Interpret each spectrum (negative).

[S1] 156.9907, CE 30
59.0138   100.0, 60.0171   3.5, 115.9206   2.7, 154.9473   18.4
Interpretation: Mass differences fit H3PO4 to 59.0138. Low-mass fragments fit 59.0138 C2H3O2-. The spectrum may be mixed. Eluted at 1.2 min.

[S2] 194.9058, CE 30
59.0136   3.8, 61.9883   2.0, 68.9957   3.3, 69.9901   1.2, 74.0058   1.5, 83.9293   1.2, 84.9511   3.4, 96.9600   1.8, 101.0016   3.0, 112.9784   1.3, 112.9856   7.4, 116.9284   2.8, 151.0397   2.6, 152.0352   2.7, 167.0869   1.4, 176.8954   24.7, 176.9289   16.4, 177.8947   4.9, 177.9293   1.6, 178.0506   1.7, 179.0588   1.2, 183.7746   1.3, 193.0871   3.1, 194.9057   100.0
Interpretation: Reads as inorganic or metal-containing ion. (p = 0.80). Eluted at 1.2 min.

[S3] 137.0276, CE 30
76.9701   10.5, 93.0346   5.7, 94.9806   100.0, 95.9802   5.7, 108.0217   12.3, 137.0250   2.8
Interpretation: Mass differences fit C3H6 to 94.9806. Tentative formulas, best first: C4H9O3S- (score 0.51, explains 58%). Top candidate: [M-H]- of C4H10O3S. Assuming C4H9O3S-: fragment formulas: 94.9806 CH3O3S-, 76.9701 CHO2S-. The spectrum may be mixed. Eluted at 1.2 min.

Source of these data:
Mass spectrometer: Thermo Q Exactive Orbitrap
Run type: blank
Data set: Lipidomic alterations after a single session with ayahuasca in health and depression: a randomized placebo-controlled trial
